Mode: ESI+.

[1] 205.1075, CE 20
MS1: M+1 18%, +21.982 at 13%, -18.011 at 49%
major: m/z 123.081 [C8H11O+ (loss of CH6O4)] / 95.086 [C7H11+] / 151.076 [C9H11O2+ (loss of 3 H2O)] / 85.029 [C4H5O2+] / 146.059
minor: m/z 79.054 [C6H7+] / 81.070 [C6H9+]
Ion C9H17O5+, likely [M+H]+ of C9H16O5; structure open. This scan alone may not settle the call. Confidence 0.93. Elutes at 9.8 min.
Candidates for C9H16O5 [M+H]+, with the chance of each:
4-hydroxynonanedioic acid, O=C(O)CCCCC(O)CCC(=O)O, p=0.13
3-hydroxynonanedioic acid, O=C(O)CCCCCC(O)CC(=O)O (in silico), p=0.07
2-hydroxynonanedioic acid, O=C(O)CCCCCCC(O)C(=O)O, p=0.06
something else, p=0.74

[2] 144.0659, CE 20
major: m/z 84.045 [C4H6NO+ (loss of C2H4O2)] / 102.055 [C4H8NO2+ (loss of C2H2O)]
minor: m/z 130.050 [C5H8NO3+ (loss of CH2)]
Ion C6H10NO3+, likely [M+H]+ of C6H9NO3; structure open. Confidence 0.97. Elutes at 10.6 min.

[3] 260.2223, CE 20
major: m/z 104.107 [C5H14NO+] / 125.000 / 258.110 / 86.097 [C5H12N+]
minor: m/z 132.076 / 184.072 / 260.221 [C14H30NO3+ (precursor)] / 105.111 / 98.984 / 246.204 / 106.086
Ion formula probably C14H30NO3+. The call may need more than this one scan. Confidence 0.67. Elutes at 9.6 min.
Candidates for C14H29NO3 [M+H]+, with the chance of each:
N,N-bis(2-hydroxyethyl)decanamide, CCCCCCCCCC(=O)N(CCO)CCO, p=0.48
something else, p=0.52

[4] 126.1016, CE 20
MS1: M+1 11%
major: m/z 83.061 [C4H7N2+ (loss of C2H5N)] / 126.103 [C6H12N3+ (precursor)]
minor: m/z 69.033
Ion C6H12N3+, likely [M+H]+ of C6H11N3; structure open. Confidence 0.76. Elutes at 9.8 min.

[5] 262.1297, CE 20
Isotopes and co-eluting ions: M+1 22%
major: m/z 148.061 [C5H10NO4+] / 114.067
Ion C11H20NO6+, likely [M+H-H2O]+ of C11H21NO7; structure open. Class: Carboxylic acids and derivatives. This ion alone may not settle the call. Confidence 0.87. Elutes at 10.6 min.

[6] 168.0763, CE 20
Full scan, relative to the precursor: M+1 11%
major: m/z 95.061 [C5H7N2+ (loss of C2H3NO2)] / 168.076 [C7H10N3O2+ (precursor)] / 124.087 [C6H10N3+ (loss of CO2)] / 141.041
minor: m/z 96.019 [C3H2N3O+ (loss of C4H8O)] / 70.040 / 152.009 / 96.066 / 126.029 [C4H4N3O2+ (loss of C3H6)] / 98.036 [C3H4N3O+ (loss of C4H6O)] / 69.008 / 97.075 / 74.024
[M+H]+ of C7H9N3O2, probably Spinacine, O=C(O)C1Cc2[nH]cnc2CN1. Class: Carboxylic acids and derivatives. Confidence 0.81. Elutes at 10.0 min.
Candidates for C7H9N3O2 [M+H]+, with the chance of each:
Spinacine, O=C(O)C1Cc2[nH]cnc2CN1, p=0.81
something else, p=0.19

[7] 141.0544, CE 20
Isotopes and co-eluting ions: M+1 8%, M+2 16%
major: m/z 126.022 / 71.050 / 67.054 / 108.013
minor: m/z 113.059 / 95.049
The ion is C7H9O3+. This ion alone may not settle the call. Much of the strong signal is not assigned to this ion. Elutes at 10.4 min.

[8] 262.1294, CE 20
major: m/z 116.071 [C5H10NO2+] / 114.067
Ion C11H20NO6+, likely [M+H-H2O]+ of C11H21NO7; structure open. Class: Carboxylic acids and derivatives. This ion alone may not settle the call. Confidence 0.84. Elutes at 10.6 min.

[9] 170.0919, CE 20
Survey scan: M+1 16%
major: m/z 124.087 [C6H10N3+ (loss of CH2O2)] / 95.061 [C5H7N2+ (loss of C2H5NO2)]
Ion C7H12N3O2+, likely [M+H]+ of C7H11N3O2; structure open. This scan alone may not settle the call. Confidence 0.92. Elutes at 10.2 min.

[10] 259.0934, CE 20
major: m/z 127.050 [C5H7N2O2+] / 104.107
Ion C10H15N2O6+, likely [M+H]+ of C10H14N2O6; structure open. This scan alone may not settle the call. Confidence 0.90. Elutes at 10.0 min.
Candidates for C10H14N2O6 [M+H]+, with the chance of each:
Imidazoleacetic acid riboside, O=C(O)Cc1cn(C2OC(CO)C(O)C2O)cn1, p=0.41
something else, p=0.59

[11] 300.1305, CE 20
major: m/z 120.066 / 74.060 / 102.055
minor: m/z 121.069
Mass differences fit C6H12O6 to 120.066. Low-mass fragments fit 102.055 C4H8NO2+, 74.060 C3H8NO+. Elutes at 9.9 min.

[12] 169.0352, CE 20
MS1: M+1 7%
major: m/z 169.035 [C5H5N4O3+ (precursor)] / 95.061 / 141.041 [C4H5N4O2+ (loss of CO)] / 96.019 [C3H2N3O+ (loss of C2H3NO2)] / 152.009 / 70.040 / 126.029 [C4H4N3O2+ (loss of HNCO)] / 124.088
minor: m/z 98.035 [C3H4N3O+ (loss of C2HNO2)] / 69.009 [C2HN2O+] / 124.015 [C4H2N3O2+ (loss of CH3NO)] / 96.066 / 151.025 [C5H3N4O2+ (loss of H2O)] / 109.076 / 81.044 [C4H5N2+ (loss of CN2O3)]
The ion is C5H5N4O3+. Class: Imidazopyrimidines. This scan alone may not settle the call. Confidence 0.98. Elutes at 9.9 min.

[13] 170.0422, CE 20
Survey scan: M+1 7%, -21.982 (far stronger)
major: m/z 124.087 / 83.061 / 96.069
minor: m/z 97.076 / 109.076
Ion formula probably C5H9NNaO4+. Much of the strong signal is not assigned to this ion. Elutes at 10.6 min.

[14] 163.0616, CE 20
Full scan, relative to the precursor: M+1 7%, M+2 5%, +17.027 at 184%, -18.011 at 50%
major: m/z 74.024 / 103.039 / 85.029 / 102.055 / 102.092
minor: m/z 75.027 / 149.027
The ion is C6H11O5+. This ion alone may not settle the call. Elutes at 9.8 min.

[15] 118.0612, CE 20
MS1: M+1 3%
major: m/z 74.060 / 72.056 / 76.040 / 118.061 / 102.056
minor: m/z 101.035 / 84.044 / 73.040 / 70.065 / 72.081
Ion C3H8N3O2+, likely [M+H]+ of C3H7N3O2; structure open. Elutes at 10.2 min.

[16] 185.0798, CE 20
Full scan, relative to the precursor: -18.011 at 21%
major: m/z 85.029 [C4H5O2+] / 121.064 [C8H9O+ (loss of CH2O2 + H2O)]
Ion C9H13O4+, likely [M+H]+ of C9H12O4; structure open. This scan alone may not settle the call. Confidence 0.79. Elutes at 10.3 min.

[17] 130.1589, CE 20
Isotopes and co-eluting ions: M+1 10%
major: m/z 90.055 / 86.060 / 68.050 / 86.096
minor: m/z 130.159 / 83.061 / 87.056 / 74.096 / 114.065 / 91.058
Ion formula probably C8H20N+. Much of the strong signal is not assigned to this ion. Elutes at 9.6 min.

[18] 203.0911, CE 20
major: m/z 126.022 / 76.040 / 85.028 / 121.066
The ion is C9H15O5+. This ion alone may not settle the call. Much of the strong signal is not assigned to this ion. The spectrum may be mixed. Elutes at 10.4 min.

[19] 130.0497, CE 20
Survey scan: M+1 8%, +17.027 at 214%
major: m/z 84.045 [C4H6NO+ (loss of CH2O2)] / 86.097
Ion formula probably C5H8NO3+. Confidence 0.68. Elutes at 10.2 min.

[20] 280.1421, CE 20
major: m/z 262.127 [C11H20NO6+ (loss of H2O)] / 216.123 [C10H18NO4+ (loss of CH2O2 + H2O)] / 90.055 [C3H8NO2+] / 72.081 [C4H10N+] / 244.120 [C11H18NO5+ (loss of 2 H2O)]
Ion C11H22NO7+, likely [M+H]+ of C11H21NO7; structure open. This scan alone may not settle the call. Confidence 0.80. Elutes at 10.2 min.
Candidates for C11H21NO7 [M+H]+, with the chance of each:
N-(1-Deoxy-1-fructosyl)valine, CC(C)C(NCC1(O)OC(CO)C(O)C1O)C(=O)O, p=0.11
CC(C)C(NCC(=O)C(O)C(O)C(O)CO)C(=O)O, p=0.06
N-(1-deoxy-fructopyranos-1-yl)-valine betaine, CC(C)C(NCC1(O)OCC(O)C(O)C1O)C(=O)O, p=0.05
something else, p=0.78

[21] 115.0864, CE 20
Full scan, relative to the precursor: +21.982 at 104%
major: m/z 70.065 [C4H8N+ (loss of CH3NO)]
minor: m/z 76.040 / 72.081 [C4H10N+ (loss of HNCO)]
The ion is C5H11N2O+. Possibly formed in the source. Confidence 0.99. Elutes at 10.4 min.

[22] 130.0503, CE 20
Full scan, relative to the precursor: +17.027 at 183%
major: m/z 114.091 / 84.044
The ion is C5H8NO3+. This scan alone may not settle the call. Much of the strong signal is not assigned to this ion. Elutes at 10.1 min.

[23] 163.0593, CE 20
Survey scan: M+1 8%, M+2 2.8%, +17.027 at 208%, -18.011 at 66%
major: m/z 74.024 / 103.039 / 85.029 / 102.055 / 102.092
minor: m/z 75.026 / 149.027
The ion is C6H11O5+. This ion alone may not settle the call. Much of the strong signal is not assigned to this ion. Elutes at 9.8 min.

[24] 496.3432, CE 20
major: m/z 496.341 [C24H51NO7P+ (precursor)] / 184.074 [C5H15NO4P+] / 104.107 [C5H14NO+]
Ion formula probably C24H51NO7P+. Class: Glycerophospholipids. Confidence 0.77. Elutes at 10.6 min.

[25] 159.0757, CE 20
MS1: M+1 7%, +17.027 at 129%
major: m/z 70.065 [C4H8N+ (loss of C2H3NO3)] / 113.071 [C5H9N2O+ (loss of CH2O2)]
minor: m/z 71.069
Ion C6H11N2O3+, likely [M+H]+ of C6H10N2O3; structure open. Confidence 0.78. Elutes at 10.4 min.

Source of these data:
Source: Homo sapiens
Acquired on: Bruker Impact II QqTOF
Study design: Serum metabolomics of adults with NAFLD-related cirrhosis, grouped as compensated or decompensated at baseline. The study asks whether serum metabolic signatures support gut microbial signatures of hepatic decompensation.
Material: serum
Clinical group: compensated NAFLD-related cirrhosis
Method: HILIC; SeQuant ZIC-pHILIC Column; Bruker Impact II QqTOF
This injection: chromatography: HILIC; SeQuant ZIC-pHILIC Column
Data set: Cirrhosis-related metabolomics study
Accession: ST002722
